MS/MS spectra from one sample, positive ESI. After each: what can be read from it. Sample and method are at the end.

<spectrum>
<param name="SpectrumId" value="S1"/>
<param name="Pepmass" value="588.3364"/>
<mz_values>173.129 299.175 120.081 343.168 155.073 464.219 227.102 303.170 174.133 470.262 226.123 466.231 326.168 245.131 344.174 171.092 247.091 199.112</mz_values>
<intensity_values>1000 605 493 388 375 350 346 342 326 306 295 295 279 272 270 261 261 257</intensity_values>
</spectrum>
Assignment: Small ions: 171.092 C11H11N2+, 120.081 C8H10N+. Often a marker: 120.081 (phenylalanine immonium); isomers are possible. RT = 334 s

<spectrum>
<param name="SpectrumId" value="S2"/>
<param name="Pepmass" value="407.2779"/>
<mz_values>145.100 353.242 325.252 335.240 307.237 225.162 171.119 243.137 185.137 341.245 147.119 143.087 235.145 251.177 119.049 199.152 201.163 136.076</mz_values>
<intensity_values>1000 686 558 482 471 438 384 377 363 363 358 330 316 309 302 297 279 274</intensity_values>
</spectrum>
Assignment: Composition C24H39O5+; not identified further. A better scan would help confirm this. Much of the strong signal is not assigned to this ion. RT = 338 s

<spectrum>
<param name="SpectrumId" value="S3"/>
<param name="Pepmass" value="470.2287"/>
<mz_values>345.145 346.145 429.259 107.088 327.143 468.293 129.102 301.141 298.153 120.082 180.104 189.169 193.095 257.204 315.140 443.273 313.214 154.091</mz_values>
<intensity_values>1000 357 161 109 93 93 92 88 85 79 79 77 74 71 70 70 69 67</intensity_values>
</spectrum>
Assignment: Small ions: 120.082 C8H10N+. RT = 339 s

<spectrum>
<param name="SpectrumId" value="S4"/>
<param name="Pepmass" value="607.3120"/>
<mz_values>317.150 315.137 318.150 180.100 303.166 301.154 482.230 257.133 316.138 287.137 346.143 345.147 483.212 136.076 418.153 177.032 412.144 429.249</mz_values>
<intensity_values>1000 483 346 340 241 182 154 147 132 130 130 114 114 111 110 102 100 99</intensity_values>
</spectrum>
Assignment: Likely formula C33H42N4O7 ([M+H]+, ion C33H43N4O7+). Likely class: Tetrapyrroles and derivatives. A better scan would help confirm this. (p = 0.80). RT = 340 s.
Fragment ions: 136.076 C8H10NO+; 257.133 C20H17+; 287.137 C11H19N4O5+; 301.154 C17H21N2O3+; 303.166 C12H23N4O5+; 317.150 C17H21N2O4+; 318.150 C21H20NO2+; 345.147 C18H21N2O5+; 418.153 C24H22N2O5+•; 429.249 C23H33N4O4+ (C10H10O3 lost); 483.212 C26H31N2O7+ (C7H12N2 lost)

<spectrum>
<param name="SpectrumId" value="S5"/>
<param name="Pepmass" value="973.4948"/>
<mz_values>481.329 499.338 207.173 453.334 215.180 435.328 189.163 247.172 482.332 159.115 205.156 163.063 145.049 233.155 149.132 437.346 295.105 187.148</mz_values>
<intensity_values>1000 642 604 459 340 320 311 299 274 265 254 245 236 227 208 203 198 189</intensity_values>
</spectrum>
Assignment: [M+H]+ of C48H76O20; a weak lead is COC(=O)C1(C)CCC2(C(=O)OC3OC(CO)C(O)C(O)C3O)CCC3(C)C(=CCC4C5(C)CCC(OC6OCC(O)C(OC7OC(CO)C(O)C(O)C7O)C6O)C(C)(CO)C5CCC43C)C2C1 or something close to it. Likely class: Prenol lipids. (p = 0.52). RT = 341 s.
Possible structures for C48H76O20 [M+H]+ (probability): 15% Esculentoside L, COC(=O)C1(C)CCC2(C(=O)OC3OC(CO)C(O)C(O)C3O)CCC3(C)C(=CCC4C5(C)CCC(OC6OCC(OC7OC(CO)C(O)C(O)C7O)C(O)C6O)C(C)(CO)C5CCC43C)C2C1; 3% COC(=O)C1(C)CCC2(C(=O)OC3OC(CO)C(O)C(O)C3O)CCC3(C)C(=CCC4C5(C)CCC(OC6OCC(O)C(OC7OC(CO)C(O)C(O)C7O)C6O)C(C)(CO)C5CCC43C)C2C1; 3% COC(=O)C1(C)CCC2(C(=O)OC3OC(CO)C(O)C(O)C3O)CCC3(C)C(=CCC4C5(C)CCC(OC6OCC(O)C(O)C6OC6OC(CO)C(O)C(O)C6O)C(C)(CO)C5CCC43C)C2C1; 79% other
Fragment ions: 145.049 C6H9O4+; 149.132 C11H17+; 187.148 C14H19+; 215.180 C16H23+; 233.155 C15H21O2+; 295.105 C11H19O9+; 435.328 C30H43O2+; 437.346 C23H49O7+; 481.329 C31H45O4+; 499.338 C38H43+

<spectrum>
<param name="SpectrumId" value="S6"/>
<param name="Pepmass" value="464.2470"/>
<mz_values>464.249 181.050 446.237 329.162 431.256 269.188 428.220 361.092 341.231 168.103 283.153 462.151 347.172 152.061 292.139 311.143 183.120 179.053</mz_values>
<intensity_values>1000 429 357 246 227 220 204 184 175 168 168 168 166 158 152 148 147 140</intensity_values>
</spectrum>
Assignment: Ion formula probably C21H38NO10+. The call may need more than this one scan. RT = 342 s

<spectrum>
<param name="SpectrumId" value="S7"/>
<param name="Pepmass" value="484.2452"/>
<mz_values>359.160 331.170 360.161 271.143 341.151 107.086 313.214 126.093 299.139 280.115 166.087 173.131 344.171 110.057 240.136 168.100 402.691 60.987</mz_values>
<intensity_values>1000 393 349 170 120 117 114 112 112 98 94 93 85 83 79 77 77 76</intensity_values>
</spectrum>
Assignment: Composition C26H34N3O6+; not identified further. A better scan would help confirm this. (p = 0.90). RT = 342 s.
Fragment ions: 107.086 C8H11+; 166.087 C9H12NO2+; 271.143 C16H19N2O2+; 299.139 C17H19N2O3+ (C9H15NO3 lost); 313.214 C16H29N2O4+ (C10H5NO2 lost); 331.170 C23H23O2+ (C3H11N3O4 lost); 341.151 C19H21N2O4+ (C7H13NO2 lost); 359.160 C19H23N2O5+ (C7H11NO lost)

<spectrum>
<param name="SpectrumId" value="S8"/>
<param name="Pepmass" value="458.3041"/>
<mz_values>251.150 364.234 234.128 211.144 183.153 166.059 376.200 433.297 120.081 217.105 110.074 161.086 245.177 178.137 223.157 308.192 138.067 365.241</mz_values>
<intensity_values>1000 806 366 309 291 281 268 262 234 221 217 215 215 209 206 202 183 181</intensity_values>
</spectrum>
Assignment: Small ions: 120.081 C8H10N+. Often a marker: 120.081 (phenylalanine immonium); isomers are possible. RT = 343 s

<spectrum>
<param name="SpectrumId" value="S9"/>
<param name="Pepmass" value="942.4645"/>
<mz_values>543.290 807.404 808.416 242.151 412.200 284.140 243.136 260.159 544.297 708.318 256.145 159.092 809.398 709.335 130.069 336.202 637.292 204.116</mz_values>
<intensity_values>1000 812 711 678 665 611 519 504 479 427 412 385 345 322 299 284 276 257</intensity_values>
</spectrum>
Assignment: Small ions: 159.092 C10H11N2+. Often a marker: 159.092 (tryptophan immonium); isomers are possible. RT = 343 s

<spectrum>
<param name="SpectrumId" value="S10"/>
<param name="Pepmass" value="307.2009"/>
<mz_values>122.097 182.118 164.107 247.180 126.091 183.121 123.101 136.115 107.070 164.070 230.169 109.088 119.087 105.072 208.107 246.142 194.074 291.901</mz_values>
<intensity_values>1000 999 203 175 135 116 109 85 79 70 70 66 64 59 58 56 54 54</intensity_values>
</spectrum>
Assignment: Ion formula probably C17H27N2O3+. (p = 0.51). RT = 345 s.
Fragment ions: 107.070 C4H11O3+; 119.087 C9H11+ (C8H16N2O3 lost); 122.097 C8H12N+ (C9H15NO3 lost); 126.091 C7H12NO+ (C10H15NO2 lost); 164.070 C9H10NO2+ (C8H17NO lost); 164.107 C10H14NO+ (C7H13NO2 lost); 182.118 C10H16NO2+ (C7H11NO lost); 247.180 C15H23N2O+ (C2H4O2 lost)

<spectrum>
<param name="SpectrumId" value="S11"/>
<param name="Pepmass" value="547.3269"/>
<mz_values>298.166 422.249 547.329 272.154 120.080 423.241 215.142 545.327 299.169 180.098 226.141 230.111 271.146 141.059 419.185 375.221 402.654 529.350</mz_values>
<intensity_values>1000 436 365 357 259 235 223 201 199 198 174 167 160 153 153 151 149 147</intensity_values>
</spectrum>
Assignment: Ion formula probably C32H43N4O4+. A better scan would help confirm this. (p = 0.68). RT = 348 s.
Fragment ions: 180.098 C5H14N3O4+; 215.142 C13H17N3+•; 271.146 C16H19N2O2+; 272.154 C16H20N2O2+•; 298.166 C13H22N4O4+•; 375.221 C23H27N4O+ (C9H16O3 lost); 419.185 C24H25N3O4+•; 422.249 C30H32NO+ (C2H11N3O3 lost); 423.241 C24H31N4O3+ (C8H12O lost); 547.329 C32H43N4O4+ precursor

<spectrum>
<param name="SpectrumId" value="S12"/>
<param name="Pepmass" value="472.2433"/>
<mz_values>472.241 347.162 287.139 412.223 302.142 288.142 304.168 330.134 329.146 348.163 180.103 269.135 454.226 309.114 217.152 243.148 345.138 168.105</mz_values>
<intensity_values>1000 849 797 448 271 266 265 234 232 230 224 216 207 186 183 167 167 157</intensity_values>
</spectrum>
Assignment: Likely formula C25H33N3O6 ([M+H]+, ion C25H34N3O6+). Likely class: Tetrapyrroles and derivatives. A better scan would help confirm this. (p = 0.86). RT = 348 s.
Fragment ions: 180.103 C10H14NO2+; 287.139 C16H19N2O3+ (C9H15NO3 lost); 309.114 C19H17O4+ (C6H17N3O2 lost); 330.134 C18H20NO5+ (C7H14N2O lost); 345.138 C22H19NO3+•; 347.162 C18H23N2O5+ (C7H11NO lost); 412.223 C23H30N3O4+ (C2H4O2 lost); 472.241 C25H34N3O6+ precursor

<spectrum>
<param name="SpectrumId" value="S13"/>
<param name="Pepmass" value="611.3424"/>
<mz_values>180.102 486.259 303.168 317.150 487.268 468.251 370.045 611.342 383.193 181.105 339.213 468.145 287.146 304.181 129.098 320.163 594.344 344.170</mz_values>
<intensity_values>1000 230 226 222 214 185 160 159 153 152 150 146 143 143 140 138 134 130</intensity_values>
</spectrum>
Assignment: Ion formula probably C33H47N4O7+. Another ion of the same compound would help confirm this. (p = 0.68). RT = 349 s.
Fragment ions: 180.102 C10H14NO2+; 303.168 C12H23N4O5+; 304.181 C20H22N3+; 317.150 C17H21N2O4+; 383.193 C17H27N4O6+; 486.259 C26H36N3O6+ (C7H11NO lost); 487.268 C28H39O7+ (C5H8N4 lost); 594.344 C33H46N4O6+•; 611.342 C33H47N4O7+ precursor

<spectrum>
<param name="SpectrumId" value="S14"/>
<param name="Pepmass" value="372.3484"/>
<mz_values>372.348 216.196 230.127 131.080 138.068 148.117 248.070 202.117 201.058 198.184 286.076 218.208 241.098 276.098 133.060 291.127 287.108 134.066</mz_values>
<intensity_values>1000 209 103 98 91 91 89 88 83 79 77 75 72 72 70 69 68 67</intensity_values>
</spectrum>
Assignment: Ion formula probably C22H46NO3+. A better scan would help confirm this. RT = 354 s

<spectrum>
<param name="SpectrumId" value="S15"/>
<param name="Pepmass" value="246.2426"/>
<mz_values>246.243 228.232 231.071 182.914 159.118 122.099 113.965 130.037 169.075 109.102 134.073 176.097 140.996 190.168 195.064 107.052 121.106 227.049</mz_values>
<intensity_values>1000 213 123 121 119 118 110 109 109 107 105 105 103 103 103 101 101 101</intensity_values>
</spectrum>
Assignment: Ion formula probably C14H32NO2+. Much of the strong signal is not assigned to this ion. RT = 355 s

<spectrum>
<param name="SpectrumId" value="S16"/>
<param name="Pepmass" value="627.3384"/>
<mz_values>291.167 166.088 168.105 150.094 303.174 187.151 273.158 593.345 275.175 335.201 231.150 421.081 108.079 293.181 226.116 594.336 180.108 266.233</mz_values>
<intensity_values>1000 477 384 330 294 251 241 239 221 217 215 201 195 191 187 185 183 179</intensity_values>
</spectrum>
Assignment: Likely formula C33H46N4O8 ([M+H]+, ion C33H47N4O8+). A better scan would help confirm this. (p = 0.87). RT = 357 s.
Fragment ions: 231.150 C14H19N2O+; 275.175 C16H23N2O2+; 291.167 C11H23N4O5+; 293.181 C11H25N4O5+; 303.174 C22H23O+; 335.201 C23H27O2+

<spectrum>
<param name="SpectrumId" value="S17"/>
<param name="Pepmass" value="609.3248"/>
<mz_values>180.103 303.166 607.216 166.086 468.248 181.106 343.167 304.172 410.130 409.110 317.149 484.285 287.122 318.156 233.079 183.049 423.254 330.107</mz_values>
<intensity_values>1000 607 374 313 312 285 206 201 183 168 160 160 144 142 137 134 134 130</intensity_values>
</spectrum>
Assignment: Ion formula probably C33H45N4O7+. A better scan would help confirm this. (p = 0.66). RT = 358 s.
Possible structures for C33H44N4O7 [M+H]+ (probability): 19% CCC1=C(C)C(Cc2[nH]c(Cc3[nH]c(CC4NC(=O)C(C)=C4CCO)c(C)c3CCC(=O)O)c(CCC(=O)O)c2C)NC1=O; 3% CC=C1C(=O)NC(Cc2[nH]c(Cc3[nH]c(=CC4NC(=O)C(C)C4CC)c(=CO)c3CCC(=O)O)c(CCC(=O)O)c2C)C1C; 3% CCC1C(=O)NC(Cc2[nH]c(Cc3[nH]c(C=C4NC(=O)C(C)C4CC)c(C)c3CCC(=O)O)c(CCC(=O)O)c2C)C1=CO; 75% other
Fragment ions: 166.086 C9H12NO2+; 180.103 C10H14NO2+; 233.079 C11H11N3O3+•; 303.166 C12H23N4O5+; 317.149 C17H21N2O4+; 318.156 C14H24NO7+; 330.107 C16H16N3O5+; 423.254 C27H35O4+ (C6H10N4O3 lost); 468.248 C26H34N3O5+ (C7H11NO2 lost)

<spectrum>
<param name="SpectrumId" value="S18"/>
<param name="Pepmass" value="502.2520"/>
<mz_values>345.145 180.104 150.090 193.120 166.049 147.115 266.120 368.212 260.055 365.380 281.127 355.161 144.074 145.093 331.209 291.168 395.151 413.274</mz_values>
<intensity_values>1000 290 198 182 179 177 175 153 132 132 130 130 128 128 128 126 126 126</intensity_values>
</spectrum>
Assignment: No annotation. RT = 358 s

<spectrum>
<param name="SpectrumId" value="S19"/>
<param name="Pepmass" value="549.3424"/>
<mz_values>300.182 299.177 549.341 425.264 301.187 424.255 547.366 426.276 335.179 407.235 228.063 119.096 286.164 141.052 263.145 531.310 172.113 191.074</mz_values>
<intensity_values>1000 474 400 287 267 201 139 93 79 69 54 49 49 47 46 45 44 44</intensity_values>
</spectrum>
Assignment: Likely formula C32H44N4O4 ([M+H]+, ion C32H45N4O4+). A better scan would help confirm this. (p = 0.78). RT = 361 s.
Fragment ions: 172.113 C12H14N+; 263.145 C19H19O+; 299.177 C18H23N2O2+; 426.276 C25H36N3O3+ (C7H9NO lost); 549.341 C32H45N4O4+ precursor

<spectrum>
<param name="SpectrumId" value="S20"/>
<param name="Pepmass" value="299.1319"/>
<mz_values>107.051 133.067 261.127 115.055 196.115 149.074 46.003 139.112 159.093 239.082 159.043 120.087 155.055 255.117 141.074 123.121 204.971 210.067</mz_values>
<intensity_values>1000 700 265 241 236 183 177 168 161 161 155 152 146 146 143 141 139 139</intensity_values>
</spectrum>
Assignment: Ion formula probably C15H23O4S+. A better scan would help confirm this. Much of the strong signal is not assigned to this ion. RT = 362 s

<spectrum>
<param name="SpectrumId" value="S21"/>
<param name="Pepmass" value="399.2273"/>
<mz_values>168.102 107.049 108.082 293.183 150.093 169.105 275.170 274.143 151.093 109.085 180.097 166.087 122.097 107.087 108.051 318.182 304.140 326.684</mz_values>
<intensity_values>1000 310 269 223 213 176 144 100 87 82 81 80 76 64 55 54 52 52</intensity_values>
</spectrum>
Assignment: Likely formula C23H30N2O4 ([M+H]+, ion C23H31N2O4+). (p = 0.80). RT = 368 s.
Fragment ions: 107.049 C7H7O+; 107.087 C8H11+; 108.082 C7H10N+; 122.097 C8H12N+; 150.093 C9H12NO+; 166.087 C9H12NO2+; 168.102 C9H14NO2+; 274.143 C16H20NO3+ (C7H11NO lost)

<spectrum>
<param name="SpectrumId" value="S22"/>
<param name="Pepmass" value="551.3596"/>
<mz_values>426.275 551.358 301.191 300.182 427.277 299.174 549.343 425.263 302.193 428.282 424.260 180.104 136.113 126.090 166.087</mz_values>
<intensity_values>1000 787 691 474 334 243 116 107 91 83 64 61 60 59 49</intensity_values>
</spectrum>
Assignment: Ion formula probably C32H47N4O4+. (p = 0.50). RT = 371 s.
Fragment ions: 136.113 C9H14N+; 166.087 C9H12NO2+; 180.104 C10H14NO2+; 300.182 C18H24N2O2+•; 301.191 C18H25N2O2+; 424.260 C25H34N3O3+ (C7H13NO lost); 426.275 C25H36N3O3+ (C7H11NO lost); 551.358 C32H47N4O4+ precursor

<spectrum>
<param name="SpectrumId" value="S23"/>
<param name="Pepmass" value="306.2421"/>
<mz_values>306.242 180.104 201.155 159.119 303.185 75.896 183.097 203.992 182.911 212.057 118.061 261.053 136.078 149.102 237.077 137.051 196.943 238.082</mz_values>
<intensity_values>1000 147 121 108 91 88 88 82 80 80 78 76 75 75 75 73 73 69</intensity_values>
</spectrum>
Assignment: Ion formula probably C19H32NO2+. RT = 371 s

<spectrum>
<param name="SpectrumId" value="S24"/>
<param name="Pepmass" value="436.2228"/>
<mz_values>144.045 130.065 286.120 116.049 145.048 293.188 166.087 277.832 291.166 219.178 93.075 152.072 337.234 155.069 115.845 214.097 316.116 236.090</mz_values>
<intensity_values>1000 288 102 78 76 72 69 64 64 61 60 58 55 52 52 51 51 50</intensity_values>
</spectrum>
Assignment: Ion formula probably C25H30N3O4+. (p = 0.54). RT = 373 s.
Fragment ions: 116.049 C8H6N+; 130.065 C9H8N+; 144.045 C9H6NO+; 152.072 C8H10NO2+; 166.087 C9H12NO2+; 214.097 C12H12N3O+; 286.120 C15H16N3O3+ (C10H14O lost); 293.188 C16H25N2O3+ (C9H5NO lost)

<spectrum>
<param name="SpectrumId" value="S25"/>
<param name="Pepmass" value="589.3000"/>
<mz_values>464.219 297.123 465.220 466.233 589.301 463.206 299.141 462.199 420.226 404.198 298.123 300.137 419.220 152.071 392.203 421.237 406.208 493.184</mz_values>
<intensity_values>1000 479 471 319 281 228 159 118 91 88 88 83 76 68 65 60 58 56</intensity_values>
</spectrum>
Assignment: Likely formula C33H40N4O6 ([M+H]+, ion C33H41N4O6+). (p = 0.79). RT = 374 s.
Possible structures for C33H40N4O6 [M+H]+ (probability): 47% CCC1=C(C)C(C=c2[nH]c(=Cc3[nH]c(CC4NC(=O)C(C)=C4CC)c(C)c3CCC(=O)O)c(CCC(=O)O)c2C)=NC1=O; 53% other
Fragment ions: 152.071 C8H10NO2+; 297.123 C17H17N2O3+; 298.123 C21H16NO+; 299.141 C17H19N2O3+; 392.203 C28H26NO+ (C5H15N3O5 lost); 404.198 C24H26N3O3+ (C9H15NO3 lost); 463.206 C30H27N2O3+ (C3H14N2O3 lost); 464.219 C26H30N3O5+ (C7H11NO lost); 466.233 C26H32N3O5+ (C7H9NO lost); 589.301 C33H41N4O6+ precursor

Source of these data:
Organism or sample type: Homo sapiens
MS platform: maXis
Study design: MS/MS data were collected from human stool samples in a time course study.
Material: stool
Method: maXis instrument, MS/MS
Title: Human Stool Study from Human Stool
